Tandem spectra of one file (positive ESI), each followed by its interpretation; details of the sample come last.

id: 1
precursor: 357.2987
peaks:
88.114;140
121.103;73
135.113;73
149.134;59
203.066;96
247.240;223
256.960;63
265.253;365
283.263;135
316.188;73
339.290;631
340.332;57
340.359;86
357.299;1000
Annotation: Likely formula C21H40O4 ([M+H]+, ion C21H41O4+). This scan alone may not settle the call. Confidence 0.85. RT = 2.8 min

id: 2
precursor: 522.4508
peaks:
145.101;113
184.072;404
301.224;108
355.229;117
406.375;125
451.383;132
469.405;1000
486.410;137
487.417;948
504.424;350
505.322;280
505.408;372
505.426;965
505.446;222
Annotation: Precursor loses NH3 to 505.426, H2O + NH3 to 487.417. Ranked ion formulas (unconfirmed): C32H60NO4+ (66% of fragment height). Assuming C32H60NO4+: fragment formulas: 505.426 C32H57O4+, 487.417 C32H55O3+, 469.405 C32H53O2+. RT = 2.9 min

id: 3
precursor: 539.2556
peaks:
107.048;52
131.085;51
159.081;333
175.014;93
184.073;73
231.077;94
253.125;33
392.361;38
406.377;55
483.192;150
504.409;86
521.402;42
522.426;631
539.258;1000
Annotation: Precursor loses C4H8 to 483.192. By mass alone: 131.085 C10H11+. RT = 2.9 min

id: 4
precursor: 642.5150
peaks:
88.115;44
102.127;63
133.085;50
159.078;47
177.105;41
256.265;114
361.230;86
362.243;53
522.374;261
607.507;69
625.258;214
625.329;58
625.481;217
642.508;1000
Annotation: By mass alone: 102.127 C6H16N+. RT = 2.9 min

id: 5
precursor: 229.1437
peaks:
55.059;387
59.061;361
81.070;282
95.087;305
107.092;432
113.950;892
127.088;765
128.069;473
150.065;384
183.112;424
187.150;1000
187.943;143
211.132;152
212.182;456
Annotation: Best ion formula, uncertain: C12H21O4+. The call may need more than this one scan. RT = 2.9 min

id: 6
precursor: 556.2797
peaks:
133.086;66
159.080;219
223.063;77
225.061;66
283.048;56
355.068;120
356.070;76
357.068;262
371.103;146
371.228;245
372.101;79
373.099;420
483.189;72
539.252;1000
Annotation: Precursor loses NH3 to 539.252. By mass alone: 133.086 C6H13O3+. RT = 2.9 min

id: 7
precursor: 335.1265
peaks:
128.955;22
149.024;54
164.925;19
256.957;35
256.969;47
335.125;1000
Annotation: Composition C19H20NaO4+; not identified further. This ion alone may not settle the call. RT = 3.0 min

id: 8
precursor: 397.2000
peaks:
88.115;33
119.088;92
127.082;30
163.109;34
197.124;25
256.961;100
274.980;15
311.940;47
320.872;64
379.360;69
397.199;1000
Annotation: Composition C24H29O5+; not identified further. This scan alone may not settle the call. RT = 3.0 min

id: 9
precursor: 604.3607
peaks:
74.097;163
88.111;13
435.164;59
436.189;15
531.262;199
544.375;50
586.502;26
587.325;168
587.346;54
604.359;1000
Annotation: By mass alone: 88.111 C5H14N+, 74.097 C4H12N+. Ranked ion formulas (unconfirmed): C30H55NO9P+ (80% of fragment height). RT = 3.0 min

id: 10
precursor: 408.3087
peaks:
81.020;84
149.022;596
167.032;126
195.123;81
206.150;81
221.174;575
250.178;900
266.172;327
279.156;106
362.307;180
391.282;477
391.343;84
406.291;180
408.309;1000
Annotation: Precursor loses NH3 to 391.282. Composition C24H42NO4+; not identified further. This scan alone may not settle the call. RT = 3.0 min

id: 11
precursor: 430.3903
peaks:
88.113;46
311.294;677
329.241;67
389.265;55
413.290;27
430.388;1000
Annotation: By mass alone: 88.113 C5H14N+. Ranked ion formulas (unconfirmed): C25H52NO4+ (36% of fragment height). RT = 3.0 min

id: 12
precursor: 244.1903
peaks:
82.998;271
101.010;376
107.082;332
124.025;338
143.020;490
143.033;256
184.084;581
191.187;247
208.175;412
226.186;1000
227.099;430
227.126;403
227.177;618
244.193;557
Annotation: No confident match or formula. RT = 3.0 min

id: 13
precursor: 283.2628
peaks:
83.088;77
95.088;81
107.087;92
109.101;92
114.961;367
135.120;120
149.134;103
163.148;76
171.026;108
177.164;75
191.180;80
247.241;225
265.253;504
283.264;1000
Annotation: Precursor loses H2O to 265.253, 2 H2O to 247.241. Composition C18H35O2+; not identified further. This scan alone may not settle the call. RT = 3.1 min

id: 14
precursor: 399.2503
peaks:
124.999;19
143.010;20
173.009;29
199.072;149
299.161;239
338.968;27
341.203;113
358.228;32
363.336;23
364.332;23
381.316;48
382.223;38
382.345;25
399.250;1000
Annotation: [M+H]+ of C18H39O7P; best candidate, uncertain: Tri(butoxyethyl)phosphate, CCCCOCCOP(=O)(OCCOCCCC)OCCOCCCC. Class: Organic phosphoric acids and derivatives. Confidence 0.58. RT = 3.1 min.
Possible structures for C18H39O7P [M+H]+ (probability): Tri(butoxyethyl)phosphate, CCCCOCCOP(=O)(OCCOCCCC)OCCOCCCC 0.69; tris[1-(2-methylpropoxy)ethyl] phosphate, CC(C)COC(C)OP(=O)(OC(C)OCC(C)C)OC(C)OCC(C)C 0.07; tris(1-propoxypropyl) phosphate, CCCOC(CC)OP(=O)(OC(CC)OCCC)OC(CC)OCCC 0.05; none of these 0.19

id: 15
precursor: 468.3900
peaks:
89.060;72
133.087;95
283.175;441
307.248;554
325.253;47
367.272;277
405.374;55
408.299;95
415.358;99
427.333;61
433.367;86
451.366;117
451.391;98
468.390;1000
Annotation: Precursor loses NH3 to 451.366. Likely formula C24H50O7 ([M+NH4]+, ion C24H54NO7+). Class: Organooxygen compounds. This scan alone may not settle the call. Confidence 0.91. RT = 3.1 min.
Possible structures for C24H50O7 [M+NH4]+ (probability): Hexaethylene glycol monododecyl ether, CCCCCCCCCCCCOCCOCCOCCOCCOCCOCCO 0.41; CCCCCCCCCCC(C)OCCOCCOCCOCCOCCOCCO (in silico) 0.04; CCCCCCCC(CCCC)OCCOCCOCCOCCOCCOCCO 0.03; none of these 0.52

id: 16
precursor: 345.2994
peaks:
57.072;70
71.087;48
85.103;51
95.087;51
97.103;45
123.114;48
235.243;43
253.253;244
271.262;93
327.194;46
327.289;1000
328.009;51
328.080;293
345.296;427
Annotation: Precursor loses H2O to 327.289. Likely formula C20H40O4 ([M+H]+, ion C20H41O4+). This scan alone may not settle the call. Confidence 0.78. RT = 3.1 min

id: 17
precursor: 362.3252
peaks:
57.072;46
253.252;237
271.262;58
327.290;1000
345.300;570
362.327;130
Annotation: Precursor loses NH3 to 345.300, H2O + NH3 to 327.290. Probably MG 17:0, C20H40O4, as [M+NH4]+. Confidence 0.83. RT = 3.1 min

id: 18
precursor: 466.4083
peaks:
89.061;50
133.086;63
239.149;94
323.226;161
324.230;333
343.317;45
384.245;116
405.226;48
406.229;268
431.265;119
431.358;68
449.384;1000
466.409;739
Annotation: Precursor loses NH3 to 449.384. Tentatively CCCCCCCCCCCCCCCOCCOCCOCCOCCOCCO or a related isomer (C25H52O6, [M+NH4]+). Confidence 0.55. RT = 3.1 min.
Possible structures for C25H52O6 [M+NH4]+ (probability): CCCCCCCCCCCCCCCOCCOCCOCCOCCOCCO 0.55; none of these 0.45

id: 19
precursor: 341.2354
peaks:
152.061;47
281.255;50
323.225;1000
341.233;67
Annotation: Likely calcium adduct ion: CaC18H37O3+. Confidence 0.53. RT = 3.1 min

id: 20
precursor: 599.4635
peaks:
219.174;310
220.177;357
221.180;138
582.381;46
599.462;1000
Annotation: Best ion formula, uncertain: C36H64NaO5+. This ion alone may not settle the call. RT = 3.2 min

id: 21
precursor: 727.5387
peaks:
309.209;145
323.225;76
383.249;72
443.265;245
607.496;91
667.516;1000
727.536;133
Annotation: Precursor loses C2H4O2 to 667.516. Ranked ion formulas (unconfirmed): C40H76N2O7P+ (100% of fragment height). RT = 3.2 min

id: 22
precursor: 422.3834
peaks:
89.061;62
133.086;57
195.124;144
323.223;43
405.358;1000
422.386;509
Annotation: Precursor loses NH3 to 405.358. Tentatively 2-[2-[2-(2-pentadecoxyethoxy)ethoxy]ethoxy]ethanol, CCCCCCCCCCCCCCCOCCOCCOCCOCCO or a related isomer (C23H48O5, [M+NH4]+). Class: Organooxygen compounds. Confidence 0.54. RT = 3.2 min.
Possible structures for C23H48O5 [M+NH4]+ (probability): 2-[2-[2-(2-pentadecoxyethoxy)ethoxy]ethoxy]ethanol, CCCCCCCCCCCCCCCOCCOCCOCCOCCO 0.54; none of these 0.46

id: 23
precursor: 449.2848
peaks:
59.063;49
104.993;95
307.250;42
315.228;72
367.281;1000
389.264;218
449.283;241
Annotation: Precursor loses C2H4O2 to 389.264. Ranked ion formulas (unconfirmed): C21H41N2O8+ (76% of fragment height). RT = 3.2 min

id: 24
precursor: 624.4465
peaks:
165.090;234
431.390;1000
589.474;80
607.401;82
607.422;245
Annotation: Precursor loses NH3 to 607.422. RT = 3.2 min

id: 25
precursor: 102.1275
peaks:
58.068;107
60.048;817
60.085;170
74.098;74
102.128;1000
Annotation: Best ion formula, uncertain: C6H16N+. RT = 3.3 min

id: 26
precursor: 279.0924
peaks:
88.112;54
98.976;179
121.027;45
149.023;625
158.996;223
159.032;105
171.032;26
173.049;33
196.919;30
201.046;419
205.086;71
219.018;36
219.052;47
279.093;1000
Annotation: Precursor loses C6H6 to 201.046. Composition C18H16OP+; not identified further. RT = 3.3 min

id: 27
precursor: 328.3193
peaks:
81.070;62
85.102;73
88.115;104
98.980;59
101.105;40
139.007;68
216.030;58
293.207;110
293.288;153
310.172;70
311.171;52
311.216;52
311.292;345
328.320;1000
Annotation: Precursor loses NH3 to 311.292. Composition C20H42NO2+; not identified further. This scan alone may not settle the call. RT = 3.3 min

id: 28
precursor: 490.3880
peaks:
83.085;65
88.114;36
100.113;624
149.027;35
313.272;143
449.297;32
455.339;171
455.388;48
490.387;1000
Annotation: Likely formula C30H51NO4 ([M+H]+, ion C30H52NO4+). Class: Steroids and steroid derivatives. Confidence 0.74. RT = 3.3 min

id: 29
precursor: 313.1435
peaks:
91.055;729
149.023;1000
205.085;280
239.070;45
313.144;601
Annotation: Fragments: 239.070 C15H11O3+, 205.085 C12H13O3+, 149.023 C8H5O3+, 91.055 C7H7+. [M+H]+ of C19H20O4; probably Benzyl butyl phthalate, CCCCOC(=O)c1ccccc1C(=O)OCc1ccccc1 or a near isomer. Class: Benzene and substituted derivatives. Confidence 0.81. RT = 3.3 min.
Possible structures for C19H20O4 [M+H]+ (probability): Benzyl butyl phthalate, CCCCOC(=O)c1ccccc1C(=O)OCc1ccccc1 0.45; none of these 0.55

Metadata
Sample origin: Homo sapiens
Study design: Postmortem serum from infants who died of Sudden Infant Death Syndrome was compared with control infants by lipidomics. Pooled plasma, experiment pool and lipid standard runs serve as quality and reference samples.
This injection: method: positive mode; clinical group: Sudden Infant Death Syndrome; material: postmortem serum
Project: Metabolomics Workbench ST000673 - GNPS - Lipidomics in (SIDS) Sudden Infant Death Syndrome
